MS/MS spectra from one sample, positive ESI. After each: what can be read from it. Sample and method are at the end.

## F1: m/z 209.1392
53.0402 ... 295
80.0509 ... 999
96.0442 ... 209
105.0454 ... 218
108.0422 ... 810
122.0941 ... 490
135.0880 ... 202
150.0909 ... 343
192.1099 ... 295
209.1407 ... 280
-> No formula scored well. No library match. Elutes at 5.3 min.

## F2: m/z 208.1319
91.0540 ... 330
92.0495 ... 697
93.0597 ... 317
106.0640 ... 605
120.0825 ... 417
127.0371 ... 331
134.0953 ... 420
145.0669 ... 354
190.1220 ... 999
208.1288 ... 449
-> Composition C12H18NO2+; not identified further. Elutes at 5.3 min.

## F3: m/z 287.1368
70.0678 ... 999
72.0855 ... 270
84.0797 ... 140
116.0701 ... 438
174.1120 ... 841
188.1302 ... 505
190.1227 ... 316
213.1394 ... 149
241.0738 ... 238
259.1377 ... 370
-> Fragments with one fitting formula: 116.0701 C5H10NO2+, 84.0797 C5H10N+. No formula scored well. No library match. Elutes at 5.3 min.

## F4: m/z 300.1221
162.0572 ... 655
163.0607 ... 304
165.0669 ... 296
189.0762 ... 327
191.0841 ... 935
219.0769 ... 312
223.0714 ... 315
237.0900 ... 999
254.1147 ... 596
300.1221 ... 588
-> No formula scored well. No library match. Elutes at 5.3 min.

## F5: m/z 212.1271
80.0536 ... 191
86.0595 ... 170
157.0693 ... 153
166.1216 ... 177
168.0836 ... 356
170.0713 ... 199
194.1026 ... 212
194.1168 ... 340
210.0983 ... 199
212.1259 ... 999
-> Losses from the precursor: H2O to 194.1168, CH2O2 to 166.1216. Fragments with one fitting formula: 86.0595 C4H8NO+. No formula scored well. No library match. Elutes at 5.3 min.

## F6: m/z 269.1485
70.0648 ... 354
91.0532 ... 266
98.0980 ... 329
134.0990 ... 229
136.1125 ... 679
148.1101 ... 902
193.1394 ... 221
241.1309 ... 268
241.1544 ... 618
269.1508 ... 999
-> Losses from the precursor: CO to 241.1544. Fragments with one fitting formula: 136.1125 C9H14N+, 70.0648 C4H8N+. Often a marker: 70.0648 (proline immonium); isomers are possible. Ranked ion formulas (unconfirmed): C13H21N2O4+ 0.22. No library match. Elutes at 5.3 min.

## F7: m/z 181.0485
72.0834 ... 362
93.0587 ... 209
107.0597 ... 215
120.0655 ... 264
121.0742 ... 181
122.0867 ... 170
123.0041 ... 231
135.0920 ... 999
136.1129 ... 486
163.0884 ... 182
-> Composition C9H9O4+; not identified further. This ion alone may not settle the call. Some main peaks are unassigned, so the spectrum may be mixed. Elutes at 5.3 min.

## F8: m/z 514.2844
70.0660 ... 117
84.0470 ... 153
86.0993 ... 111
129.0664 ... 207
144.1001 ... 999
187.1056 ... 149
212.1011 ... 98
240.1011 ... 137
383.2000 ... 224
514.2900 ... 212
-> Tentative composition C26H44NO7S+. This spectrum alone may not be enough to confirm it. Some main peaks are unassigned, so the spectrum may be mixed. Elutes at 5.3 min.

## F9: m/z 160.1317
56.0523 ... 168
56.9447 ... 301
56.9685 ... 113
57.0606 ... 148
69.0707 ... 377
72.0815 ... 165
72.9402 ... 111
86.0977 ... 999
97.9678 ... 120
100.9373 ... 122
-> No formula scored well. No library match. Elutes at 5.3 min.

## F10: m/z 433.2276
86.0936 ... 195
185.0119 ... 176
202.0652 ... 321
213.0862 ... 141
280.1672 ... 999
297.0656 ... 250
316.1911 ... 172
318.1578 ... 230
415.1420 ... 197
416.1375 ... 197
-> No formula scored well. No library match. Elutes at 5.3 min.

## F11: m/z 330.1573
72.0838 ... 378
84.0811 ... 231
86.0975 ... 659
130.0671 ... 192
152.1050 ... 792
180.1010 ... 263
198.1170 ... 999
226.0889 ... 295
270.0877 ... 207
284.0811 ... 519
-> Losses from the precursor: C5H8O4 to 198.1170. Fragments with one fitting formula: 86.0975 C5H12N+, 84.0811 C5H10N+. Often a marker: 86.0975 (leucine or isoleucine immonium), 84.0811 (lysine or pipecolate immonium); isomers are possible. No formula scored well. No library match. Elutes at 5.3 min.

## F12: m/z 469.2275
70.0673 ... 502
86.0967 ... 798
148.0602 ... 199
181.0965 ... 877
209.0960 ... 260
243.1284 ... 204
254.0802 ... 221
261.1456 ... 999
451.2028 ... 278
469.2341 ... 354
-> Likely formula C21H32N4O8 ([M+H]+, ion C21H33N4O8+). (p = 0.86). Elutes at 5.4 min.
Peak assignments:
- m/z 86.0967 C5H12N+
- m/z 148.0602 C5H10NO4+
- m/z 181.0965 C9H13N2O2+
- m/z 209.0960 C15H13O+
- m/z 243.1284 C6H19N4O6+
- m/z 261.1456 C11H21N2O5+
- m/z 469.2341 precursor
Possible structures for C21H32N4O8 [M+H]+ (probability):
- CC(C)CC(NC(=O)C1CCCN1C(=O)C1CCC(=O)N1)C(=O)NC(CCC(=O)O)C(=O)O (in silico) (0.08)
- CCC(C)C(NC(=O)C1CCCN1C(=O)C1CCC(=O)N1)C(=O)NC(CCC(=O)O)C(=O)O (in silico) (0.03)
- none of these (0.89)

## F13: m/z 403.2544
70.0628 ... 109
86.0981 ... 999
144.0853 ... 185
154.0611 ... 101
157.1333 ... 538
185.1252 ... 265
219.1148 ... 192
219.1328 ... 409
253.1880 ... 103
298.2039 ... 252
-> Tentative composition C18H35N4O6+. Elutes at 5.4 min.

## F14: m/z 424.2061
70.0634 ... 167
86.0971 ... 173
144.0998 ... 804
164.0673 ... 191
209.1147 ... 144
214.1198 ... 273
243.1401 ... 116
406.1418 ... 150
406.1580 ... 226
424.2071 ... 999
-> Fragments with one fitting formula: 86.0971 C5H12N+. Often a marker: 86.0971 (leucine or isoleucine immonium); isomers are possible. No formula scored well. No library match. Elutes at 5.4 min.

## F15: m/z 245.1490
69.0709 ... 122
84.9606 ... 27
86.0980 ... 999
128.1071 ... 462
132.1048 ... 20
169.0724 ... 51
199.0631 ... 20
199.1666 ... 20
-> Tentative composition C11H21N2O4+. This spectrum alone may not be enough to confirm it. Some main peaks are unassigned, so the spectrum may be mixed. Elutes at 5.4 min.

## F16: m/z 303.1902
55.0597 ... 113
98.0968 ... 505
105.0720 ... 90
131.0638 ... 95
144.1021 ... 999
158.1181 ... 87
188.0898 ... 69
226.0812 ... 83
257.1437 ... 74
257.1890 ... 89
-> Likely formula C14H26N2O5 ([M+H]+, ion C14H27N2O5+). Class: Carboxylic acids and derivatives. (p = 0.80). Elutes at 5.4 min.
Peak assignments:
- m/z 98.0968 C6H12N+
- m/z 144.1021 C7H14NO2+ loss of C7H13NO3
- m/z 158.1181 C8H16NO2+ loss of C6H11NO3

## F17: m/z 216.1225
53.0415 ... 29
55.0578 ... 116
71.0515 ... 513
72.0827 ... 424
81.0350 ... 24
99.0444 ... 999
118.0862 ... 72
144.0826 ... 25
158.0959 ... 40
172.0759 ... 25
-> Tentative composition C10H18NO4+. This ion alone may not settle the call. Elutes at 5.4 min.

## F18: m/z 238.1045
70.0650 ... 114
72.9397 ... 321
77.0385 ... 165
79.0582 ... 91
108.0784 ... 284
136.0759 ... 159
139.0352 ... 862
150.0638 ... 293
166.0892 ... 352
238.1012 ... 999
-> Fragments with one fitting formula: 70.0650 C4H8N+. No formula scored well. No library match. Elutes at 5.4 min.

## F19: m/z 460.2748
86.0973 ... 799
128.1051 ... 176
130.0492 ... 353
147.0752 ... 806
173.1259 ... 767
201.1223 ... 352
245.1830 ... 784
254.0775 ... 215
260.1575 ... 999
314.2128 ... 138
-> Likely formula C20H37N5O7 ([M+H]+, ion C20H38N5O7+). (p = 0.94). Elutes at 5.4 min.
Peak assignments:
- m/z 86.0973 C5H12N+
- m/z 130.0492 C5H8NO3+
- m/z 254.0775 C12H14O6+•

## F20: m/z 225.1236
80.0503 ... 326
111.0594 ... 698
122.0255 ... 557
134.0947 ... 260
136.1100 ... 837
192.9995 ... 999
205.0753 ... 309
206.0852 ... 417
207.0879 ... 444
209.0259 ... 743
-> Tentative composition C11H17N2O3+. This scan alone may not settle the call. Some main peaks are unassigned, so the spectrum may be mixed. Elutes at 5.4 min.

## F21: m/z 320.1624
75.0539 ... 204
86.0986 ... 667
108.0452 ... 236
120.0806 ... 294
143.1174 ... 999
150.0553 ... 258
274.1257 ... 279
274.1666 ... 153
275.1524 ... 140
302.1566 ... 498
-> Likely formula C13H25N3O4S ([M+H]+, ion C13H26N3O4S+). (p = 0.72). Elutes at 5.4 min.
Peak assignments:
- m/z 108.0452 C6H6NO+
- m/z 120.0806 C8H10N+
- m/z 143.1174 C7H15N2O+ loss of C6H11NO3S
- m/z 150.0553 C8H8NO2+ loss of C5H18N2O2S
Possible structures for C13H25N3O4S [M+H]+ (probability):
- Gly-Ile-Met, CCC(C)C(NC(=O)CN)C(=O)NC(CCSC)C(=O)O (0.08)
- Gly-Leu-Met, CSCCC(NC(=O)C(CC(C)C)NC(=O)CN)C(=O)O (0.05)
- none of these (0.87)

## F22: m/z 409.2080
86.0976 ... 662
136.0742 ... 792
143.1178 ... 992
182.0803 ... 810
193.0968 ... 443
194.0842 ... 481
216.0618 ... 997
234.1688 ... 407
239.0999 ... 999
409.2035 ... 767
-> Fragments with one fitting formula: 86.0976 C5H12N+. Often a marker: 86.0976 (leucine or isoleucine immonium); isomers are possible. No formula scored well. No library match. Elutes at 5.4 min.

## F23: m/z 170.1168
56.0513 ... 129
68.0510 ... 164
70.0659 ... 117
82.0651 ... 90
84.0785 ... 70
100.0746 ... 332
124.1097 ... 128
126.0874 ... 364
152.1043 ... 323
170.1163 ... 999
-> Composition C9H16NO2+; not identified further. This scan alone may not settle the call. Elutes at 5.5 min.

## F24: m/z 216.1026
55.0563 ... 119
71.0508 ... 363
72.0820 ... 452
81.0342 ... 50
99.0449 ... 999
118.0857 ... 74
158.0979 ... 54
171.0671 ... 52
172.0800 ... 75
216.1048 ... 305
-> No formula scored well. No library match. Elutes at 5.5 min.

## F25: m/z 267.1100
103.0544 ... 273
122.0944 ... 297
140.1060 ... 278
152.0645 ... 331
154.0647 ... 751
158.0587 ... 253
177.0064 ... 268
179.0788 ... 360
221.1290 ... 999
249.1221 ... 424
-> Fragments with one fitting formula: 103.0544 C8H7+. No formula scored well. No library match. Elutes at 5.5 min.

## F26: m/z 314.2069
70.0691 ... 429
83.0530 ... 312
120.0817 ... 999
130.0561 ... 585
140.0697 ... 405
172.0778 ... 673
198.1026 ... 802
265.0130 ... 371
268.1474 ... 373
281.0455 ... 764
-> Tentative composition C15H28N3O4+. This spectrum alone may not be enough to confirm it. Elutes at 5.5 min.

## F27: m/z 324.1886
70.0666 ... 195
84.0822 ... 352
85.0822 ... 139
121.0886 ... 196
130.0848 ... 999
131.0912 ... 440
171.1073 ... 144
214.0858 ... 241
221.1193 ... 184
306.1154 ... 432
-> Tentative composition C14H27N3NaO4+. This ion alone may not settle the call. Elutes at 5.5 min.

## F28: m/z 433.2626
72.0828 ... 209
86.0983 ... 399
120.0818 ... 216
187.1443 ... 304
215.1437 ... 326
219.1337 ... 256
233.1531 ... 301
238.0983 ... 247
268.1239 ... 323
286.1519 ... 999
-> Fragments with one fitting formula: 120.0818 C8H10N+. Often a marker: 120.0818 (phenylalanine immonium); isomers are possible. No formula scored well. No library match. Elutes at 5.5 min.

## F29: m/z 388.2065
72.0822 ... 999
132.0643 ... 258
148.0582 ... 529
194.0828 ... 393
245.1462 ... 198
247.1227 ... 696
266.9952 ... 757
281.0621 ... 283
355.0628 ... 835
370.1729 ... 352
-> No formula scored well. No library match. Elutes at 5.5 min.

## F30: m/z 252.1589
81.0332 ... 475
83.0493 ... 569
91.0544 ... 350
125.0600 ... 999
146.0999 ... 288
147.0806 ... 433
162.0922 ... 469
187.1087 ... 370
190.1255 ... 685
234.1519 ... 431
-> Fragments with one fitting formula: 91.0544 C7H7+. Often a marker: 91.0544 (benzyl or tropylium); isomers are possible. No formula scored well. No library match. Elutes at 5.5 min.

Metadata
Source given for the study: vinegar
Acquired on: Agilent 5977B,  TripleTOF5600
Material: commercial vinegar
Project: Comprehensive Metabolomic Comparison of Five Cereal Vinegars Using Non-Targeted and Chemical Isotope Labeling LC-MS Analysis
